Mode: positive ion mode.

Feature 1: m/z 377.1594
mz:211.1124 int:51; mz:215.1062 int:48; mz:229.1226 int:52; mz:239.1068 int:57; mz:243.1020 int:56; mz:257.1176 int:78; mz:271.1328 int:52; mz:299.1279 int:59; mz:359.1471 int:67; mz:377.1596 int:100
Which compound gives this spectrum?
Mass differences fit C6H10O5 to 215.1062. Main product ions: 299.1279 C18H19O4+, 257.1176 C16H17O3+, 239.1068 C16H15O2+. Likely formula C20H24O7 ([M+H]+, ion C20H25O7+). Eluted at 373 s.
Candidates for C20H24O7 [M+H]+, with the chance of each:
  COC(=O)C(C)C1OC(=O)C=C2C1CC1OC(=O)C3(C)C4OC4CC2(C)C13: 0.07
  CC1C(=O)OC2CC34C5CC(C(C)(C)C)C36CC(=O)OC6OC4(C(=O)O5)C21: 0.07
  none of these: 0.86

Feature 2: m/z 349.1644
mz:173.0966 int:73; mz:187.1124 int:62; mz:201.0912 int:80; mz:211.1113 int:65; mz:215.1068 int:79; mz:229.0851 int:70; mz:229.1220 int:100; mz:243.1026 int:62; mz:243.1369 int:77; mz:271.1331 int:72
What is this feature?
Mass differences fit C6H10O5 to 187.1124. Likely formula C19H24O6 ([M+H]+, ion C19H25O6+). Eluted at 373 s.

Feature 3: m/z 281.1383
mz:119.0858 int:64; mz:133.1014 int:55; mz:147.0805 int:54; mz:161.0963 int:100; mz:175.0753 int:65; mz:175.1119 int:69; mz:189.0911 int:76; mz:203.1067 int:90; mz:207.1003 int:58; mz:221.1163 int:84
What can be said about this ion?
Mass differences fit C2H4O2 to 221.1163, C6H10O5 to 119.0858. Likely formula C15H20O5 ([M+H]+, ion C15H21O5+). Eluted at 374 s.

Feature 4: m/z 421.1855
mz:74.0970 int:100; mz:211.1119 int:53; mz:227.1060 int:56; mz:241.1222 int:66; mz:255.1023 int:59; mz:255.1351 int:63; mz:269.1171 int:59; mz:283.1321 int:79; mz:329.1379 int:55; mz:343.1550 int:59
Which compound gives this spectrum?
Mass differences fit C6H12O6 to 241.1222. Assigned ions: 343.1550 C20H23O5+, 269.1171 C17H17O3+, 255.1023 C16H15O3+, 241.1222 C16H17O2+. Likely formula C22H28O8 ([M+H]+, ion C22H29O8+). Eluted at 378 s.

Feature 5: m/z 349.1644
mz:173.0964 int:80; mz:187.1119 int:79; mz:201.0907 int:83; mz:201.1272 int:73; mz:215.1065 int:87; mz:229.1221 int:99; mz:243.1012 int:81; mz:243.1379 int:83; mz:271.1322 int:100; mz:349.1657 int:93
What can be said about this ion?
Mass differences fit C6H10O5 to 187.1119. Fragments: 243.1379 C16H19O2+, 229.1221 C15H17O2+, 215.1065 C14H15O2+, 201.0907 C13H13O2+. Likely formula C19H24O6 ([M+H]+, ion C19H25O6+). Eluted at 379 s.

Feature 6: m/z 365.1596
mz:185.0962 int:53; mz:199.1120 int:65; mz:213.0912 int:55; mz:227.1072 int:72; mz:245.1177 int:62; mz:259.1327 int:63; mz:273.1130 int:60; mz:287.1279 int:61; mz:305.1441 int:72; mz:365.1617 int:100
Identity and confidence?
Mass differences fit C6H12O6 to 185.0962. Peaks explained: 259.1327 C16H19O3+, 245.1177 C15H17O3+, 227.1072 C15H15O2+, 199.1120 C14H15O+. Likely formula C19H24O7 ([M+H]+, ion C19H25O7+). Eluted at 383 s.

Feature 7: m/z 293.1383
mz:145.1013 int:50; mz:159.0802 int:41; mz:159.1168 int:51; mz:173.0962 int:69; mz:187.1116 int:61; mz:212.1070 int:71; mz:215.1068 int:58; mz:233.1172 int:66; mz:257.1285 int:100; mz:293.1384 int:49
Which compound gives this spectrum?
Likely metal adduct ion. Eluted at 383 s.

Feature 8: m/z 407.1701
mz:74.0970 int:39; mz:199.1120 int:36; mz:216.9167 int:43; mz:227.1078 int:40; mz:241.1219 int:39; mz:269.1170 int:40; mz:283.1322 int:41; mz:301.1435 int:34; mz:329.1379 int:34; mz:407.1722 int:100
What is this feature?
Mass differences fit C6H12O6 to 227.1078. Best ion formula, uncertain: C21H27O8+. Eluted at 388 s.
Candidates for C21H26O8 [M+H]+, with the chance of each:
  Ailantinol A, COC(=O)C(C)C1CC(=O)OC2CC3C(C)=CC(=O)C(O)C3(C)C3C(=O)OCC213: 0.20
  none of these: 0.80

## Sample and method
Source given for the study: environmental samples
Instrument: Q Exactive HF
Preparation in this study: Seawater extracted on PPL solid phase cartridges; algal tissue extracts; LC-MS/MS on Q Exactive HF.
This injection: extract: PPL solid phase extraction; water position: Mid_water; material: seawater dissolved organic matter; setting: kelp forest site 1
Study: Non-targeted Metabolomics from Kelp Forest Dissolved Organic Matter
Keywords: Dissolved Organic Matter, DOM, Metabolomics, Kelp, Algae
